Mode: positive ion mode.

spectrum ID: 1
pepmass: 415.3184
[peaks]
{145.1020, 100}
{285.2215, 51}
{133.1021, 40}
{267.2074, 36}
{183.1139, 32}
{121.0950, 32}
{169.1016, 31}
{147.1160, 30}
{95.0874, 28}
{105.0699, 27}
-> Tentative composition C27H43O3+. tR 4.0 min.
Assigned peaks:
m/z 95.0874 C7H11+
m/z 105.0699 C8H9+
m/z 133.1021 C10H13+
m/z 145.1020 C11H13+
m/z 147.1160 C11H15+
m/z 169.1016 C13H13+
m/z 285.2215 C20H29O+

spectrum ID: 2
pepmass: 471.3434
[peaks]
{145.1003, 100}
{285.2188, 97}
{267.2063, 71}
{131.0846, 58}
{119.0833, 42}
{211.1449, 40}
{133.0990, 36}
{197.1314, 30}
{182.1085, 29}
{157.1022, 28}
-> Tentative composition C30H47O4+. tR 4.0 min.
Assigned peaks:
m/z 131.0846 C10H11+
m/z 145.1003 C11H13+
m/z 157.1022 C12H13+
m/z 197.1314 C15H17+
m/z 285.2188 C20H29O+

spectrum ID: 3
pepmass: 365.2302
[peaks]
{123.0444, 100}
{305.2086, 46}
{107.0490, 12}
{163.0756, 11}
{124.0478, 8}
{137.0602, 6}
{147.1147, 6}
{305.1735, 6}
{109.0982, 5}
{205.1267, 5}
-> Tentative composition C21H33O5+. tR 3.4 min.
Structure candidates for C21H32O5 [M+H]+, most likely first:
[1-(3,5-dihydroxyphenyl)-8-oxotridecan-2-yl] acetate, CCCCCC(=O)CCCCCC(Cc1cc(O)cc(O)c1)OC(C)=O, p=16%
not listed, p=84%
Assigned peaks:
m/z 107.0490 C7H7O+
m/z 123.0444 C7H7O2+
m/z 137.0602 C8H9O2+
m/z 163.0756 C10H11O2+
m/z 305.1735 C18H25O4+
m/z 305.2086 C19H29O3+

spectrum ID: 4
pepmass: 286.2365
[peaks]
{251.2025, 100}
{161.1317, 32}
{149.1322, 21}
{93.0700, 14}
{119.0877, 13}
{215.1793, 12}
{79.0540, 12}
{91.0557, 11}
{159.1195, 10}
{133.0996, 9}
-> Tentative composition C16H32NO3+. tR 3.7 min.
Assigned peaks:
m/z 79.0540 C6H7+
m/z 91.0557 C7H7+
m/z 93.0700 C7H9+
m/z 133.0996 C10H13+
m/z 149.1322 C11H17+
m/z 215.1793 C16H23+
m/z 251.2025 C16H27O2+

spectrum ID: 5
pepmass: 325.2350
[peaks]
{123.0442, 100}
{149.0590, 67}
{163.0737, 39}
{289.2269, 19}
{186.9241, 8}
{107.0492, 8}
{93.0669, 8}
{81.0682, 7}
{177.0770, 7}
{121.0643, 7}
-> Tentative composition C19H33O4+. This scan alone may not settle the call. tR 3.0 min.
Structure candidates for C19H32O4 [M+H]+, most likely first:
5-[(2R,12S)-2,12-dihydroxytridecyl]benzene-1,3-diol, CC(O)CCCCCCCCCC(O)Cc1cc(O)cc(O)c1, p=10%
5-[(2R,11S)-2,11-dihydroxytridecyl]benzene-1,3-diol, CCC(O)CCCCCCCCC(O)Cc1cc(O)cc(O)c1, p=4%
not listed, p=86%
Assigned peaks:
m/z 81.0682 C6H9+
m/z 107.0492 C7H7O+
m/z 121.0643 C8H9O+
m/z 123.0442 C7H7O2+
m/z 149.0590 C9H9O2+
m/z 163.0737 C10H11O2+

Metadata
MS platform: Maxis II HD Bruker q-TOF
Run type: standard
Material: (2E,4E)-3,5,7-trimethylocta-2,4-dienedioic acid
Project: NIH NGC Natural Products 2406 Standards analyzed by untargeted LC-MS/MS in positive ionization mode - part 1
